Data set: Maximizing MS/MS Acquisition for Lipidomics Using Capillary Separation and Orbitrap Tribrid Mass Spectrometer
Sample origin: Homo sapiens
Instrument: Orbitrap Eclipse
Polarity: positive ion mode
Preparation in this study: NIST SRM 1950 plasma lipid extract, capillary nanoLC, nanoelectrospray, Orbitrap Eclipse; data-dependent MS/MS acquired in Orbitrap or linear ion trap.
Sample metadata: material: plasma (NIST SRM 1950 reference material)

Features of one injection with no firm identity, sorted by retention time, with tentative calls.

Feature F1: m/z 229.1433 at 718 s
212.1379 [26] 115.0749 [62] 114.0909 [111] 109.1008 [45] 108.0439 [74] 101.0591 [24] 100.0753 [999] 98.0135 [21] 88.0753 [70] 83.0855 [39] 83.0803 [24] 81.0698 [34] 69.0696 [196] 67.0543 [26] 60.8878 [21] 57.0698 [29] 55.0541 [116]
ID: Ion formula probably C12H21O4+. The call may need more than this one scan. Some main peaks are unassigned, so the spectrum may be mixed.

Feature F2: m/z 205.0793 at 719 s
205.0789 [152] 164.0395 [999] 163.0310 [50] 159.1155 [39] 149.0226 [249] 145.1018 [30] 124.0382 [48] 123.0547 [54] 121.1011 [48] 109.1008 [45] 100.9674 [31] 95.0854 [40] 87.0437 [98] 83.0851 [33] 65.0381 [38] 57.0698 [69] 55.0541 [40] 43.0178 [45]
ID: C11H13N2S+; most likely C11H12N2S as [M+H]+. No structure assigned. Estimated probability 0.70.
Peak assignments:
- 205.0789 precursor
- 164.0395 C8H8N2S+•
- 163.0310 C8H7N2S+
- 57.0698 C4H9+

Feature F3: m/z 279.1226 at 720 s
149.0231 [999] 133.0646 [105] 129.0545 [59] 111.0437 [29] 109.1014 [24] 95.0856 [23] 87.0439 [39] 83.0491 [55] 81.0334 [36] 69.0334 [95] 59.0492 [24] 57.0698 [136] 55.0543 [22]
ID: C15H19O5+; most likely C15H18O5 as [M+H]+. No structure assigned. Estimated probability 0.85.
Peak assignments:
- 149.0231 C8H5O3+
- 133.0646 C9H9O+
- 129.0545 C6H9O3+
- 83.0491 C5H7O+
- 69.0334 C4H5O+
- 57.0698 C4H9+

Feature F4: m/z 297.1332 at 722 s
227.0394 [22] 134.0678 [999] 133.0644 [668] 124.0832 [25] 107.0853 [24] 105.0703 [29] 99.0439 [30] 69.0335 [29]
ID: The ion is C15H21O6+. This ion alone may not settle the call. Some main peaks are unassigned, so the spectrum may be mixed.

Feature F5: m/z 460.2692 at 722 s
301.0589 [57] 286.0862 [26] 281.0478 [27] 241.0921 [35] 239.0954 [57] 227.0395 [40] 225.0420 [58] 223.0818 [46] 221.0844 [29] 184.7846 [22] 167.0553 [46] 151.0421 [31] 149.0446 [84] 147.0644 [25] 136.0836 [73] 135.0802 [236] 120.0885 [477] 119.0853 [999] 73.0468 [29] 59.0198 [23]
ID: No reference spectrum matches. No formula scored well. Small ions: 135.0802 C9H11O+, 119.0853 C9H11+.

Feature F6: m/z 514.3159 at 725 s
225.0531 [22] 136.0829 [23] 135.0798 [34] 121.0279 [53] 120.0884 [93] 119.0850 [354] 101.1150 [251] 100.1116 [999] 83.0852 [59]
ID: Ion formula probably C30H44NO6+. Estimated probability 0.81.
Peak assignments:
- 121.0279 C7H5O2+
- 119.0850 C9H11+
- 100.1116 C6H14N+
- 83.0852 C6H11+

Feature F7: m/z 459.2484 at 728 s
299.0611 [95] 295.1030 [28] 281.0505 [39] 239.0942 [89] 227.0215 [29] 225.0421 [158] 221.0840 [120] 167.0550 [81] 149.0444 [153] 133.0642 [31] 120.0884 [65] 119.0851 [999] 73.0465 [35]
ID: Reads as aluminium adduct ion (AlC18H39N3O7Na+). Estimated probability 0.70.

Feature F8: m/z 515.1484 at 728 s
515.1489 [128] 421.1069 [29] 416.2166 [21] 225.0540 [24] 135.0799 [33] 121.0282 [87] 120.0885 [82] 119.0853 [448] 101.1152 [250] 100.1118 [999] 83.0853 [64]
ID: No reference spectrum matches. No formula scored well. Small ions: 119.0853 C9H11+, 100.1118 C6H14N+, 83.0853 C6H11+.

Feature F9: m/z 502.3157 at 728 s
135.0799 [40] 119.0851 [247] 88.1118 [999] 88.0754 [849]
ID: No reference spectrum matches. Tentative formulas, best first: C29H44NO6+ (score 0.89, explains 96%). If C29H44NO6+: fragments: 135.0799 C9H11O+, 119.0851 C9H11+.

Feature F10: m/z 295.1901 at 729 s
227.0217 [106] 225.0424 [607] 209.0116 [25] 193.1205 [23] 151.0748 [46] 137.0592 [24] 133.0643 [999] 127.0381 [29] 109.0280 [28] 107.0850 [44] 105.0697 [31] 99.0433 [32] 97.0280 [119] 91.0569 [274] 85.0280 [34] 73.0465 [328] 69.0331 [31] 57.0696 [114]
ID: Ion formula probably C17H27O4+. The call may need more than this one scan. Some main peaks are unassigned, so the spectrum may be mixed.

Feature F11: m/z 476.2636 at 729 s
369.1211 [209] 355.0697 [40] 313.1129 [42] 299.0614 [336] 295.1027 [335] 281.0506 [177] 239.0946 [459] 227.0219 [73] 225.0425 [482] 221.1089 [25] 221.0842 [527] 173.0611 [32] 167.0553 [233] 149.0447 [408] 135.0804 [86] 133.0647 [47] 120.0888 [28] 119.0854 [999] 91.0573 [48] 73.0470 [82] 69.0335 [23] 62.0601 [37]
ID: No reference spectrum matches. No formula scored well. Small ions: 135.0804 C9H11O+, 119.0854 C9H11+.

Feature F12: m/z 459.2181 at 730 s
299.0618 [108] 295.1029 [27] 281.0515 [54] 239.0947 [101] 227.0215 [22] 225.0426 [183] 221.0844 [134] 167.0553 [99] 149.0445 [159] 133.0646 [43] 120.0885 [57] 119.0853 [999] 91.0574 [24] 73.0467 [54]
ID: Reads as siloxane background ion. Estimated probability 0.95.

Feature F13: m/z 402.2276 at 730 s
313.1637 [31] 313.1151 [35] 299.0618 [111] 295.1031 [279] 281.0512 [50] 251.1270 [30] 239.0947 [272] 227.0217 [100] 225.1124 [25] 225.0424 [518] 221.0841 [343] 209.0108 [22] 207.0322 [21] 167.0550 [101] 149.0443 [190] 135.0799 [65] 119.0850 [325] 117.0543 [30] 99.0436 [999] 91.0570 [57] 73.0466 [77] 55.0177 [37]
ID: Reads as siloxane background ion. Estimated probability 0.95.

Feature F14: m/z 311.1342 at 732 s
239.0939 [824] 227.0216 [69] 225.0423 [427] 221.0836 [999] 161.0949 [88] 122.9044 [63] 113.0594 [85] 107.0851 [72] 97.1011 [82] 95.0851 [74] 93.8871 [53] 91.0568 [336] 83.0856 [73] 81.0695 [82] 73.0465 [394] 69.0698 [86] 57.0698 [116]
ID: Reads as siloxane background ion. Estimated probability 0.95.

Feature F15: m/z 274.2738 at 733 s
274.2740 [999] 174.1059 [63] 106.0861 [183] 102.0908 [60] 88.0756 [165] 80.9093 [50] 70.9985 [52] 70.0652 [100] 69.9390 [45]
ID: Tentatively Lauryldiethanolamine, CCCCCCCCCCCCN(CCO)CCO or a related isomer (C16H35NO2, [M+H]+). Estimated probability 0.54.
Structure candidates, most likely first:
- Palmitic acid, CCCCCCCCCCCCCCCC(=O)O as [M+NH4]+ 0.30
- Lauryldiethanolamine, CCCCCCCCCCCCN(CCO)CCO as [M+H]+ 0.30
- none of these 0.40
Peak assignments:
- 274.2740 precursor
- 106.0861 C4H12NO2+
- 102.0908 C5H12NO+
- 88.0756 C4H10NO+
- 70.0652 C4H8N+

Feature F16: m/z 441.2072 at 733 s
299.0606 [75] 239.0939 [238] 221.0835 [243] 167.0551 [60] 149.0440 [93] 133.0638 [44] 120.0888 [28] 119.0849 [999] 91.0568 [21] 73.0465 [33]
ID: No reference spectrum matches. Tentative formulas, best first: C17H33N2O11+ (score 0.19, explains 78%). Small ions: 149.0440 C5H9O5+, 119.0849 C9H11+.

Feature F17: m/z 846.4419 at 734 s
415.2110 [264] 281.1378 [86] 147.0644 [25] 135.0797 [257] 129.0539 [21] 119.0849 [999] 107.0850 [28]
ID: Ion formula probably C48H64NO12+. This ion alone may not settle the call. Estimated probability 0.77.
Peak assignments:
- 415.2110 C24H31O6+
- 281.1378 C15H21O5+
- 135.0797 C9H11O+
- 119.0849 C9H11+

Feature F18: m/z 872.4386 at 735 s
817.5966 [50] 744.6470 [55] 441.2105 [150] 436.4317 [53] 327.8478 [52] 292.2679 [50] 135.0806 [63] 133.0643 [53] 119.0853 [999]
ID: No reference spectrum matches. No formula scored well. Small ions: 135.0806 C9H11O+, 119.0853 C9H11+.

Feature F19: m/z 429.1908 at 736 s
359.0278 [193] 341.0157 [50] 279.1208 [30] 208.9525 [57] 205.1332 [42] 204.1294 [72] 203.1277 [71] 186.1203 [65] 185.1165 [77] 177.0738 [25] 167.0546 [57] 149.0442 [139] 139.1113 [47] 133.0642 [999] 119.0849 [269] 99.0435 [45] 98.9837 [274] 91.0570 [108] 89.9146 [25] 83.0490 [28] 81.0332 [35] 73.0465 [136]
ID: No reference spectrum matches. No formula scored well. Small ions: 149.0442 C5H9O5+, 119.0849 C9H11+.
